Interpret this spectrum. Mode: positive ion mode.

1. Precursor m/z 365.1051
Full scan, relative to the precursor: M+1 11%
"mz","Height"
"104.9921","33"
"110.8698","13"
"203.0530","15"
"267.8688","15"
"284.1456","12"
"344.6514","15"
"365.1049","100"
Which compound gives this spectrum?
Best ion formula, uncertain: C12H22NaO11+. Elutes at 12.1 min. CE 35.

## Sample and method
Species: Homo sapiens
Mass spectrometer: Thermo Orbitrap Fusion Lumos Tribrid
Material: CAR-T cells
Health: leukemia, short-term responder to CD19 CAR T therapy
Treatment: rapamycin (mTOR inhibitor)
Method: HILIC positive mode
Sample metadata: outcome: Short term responders
Dataset: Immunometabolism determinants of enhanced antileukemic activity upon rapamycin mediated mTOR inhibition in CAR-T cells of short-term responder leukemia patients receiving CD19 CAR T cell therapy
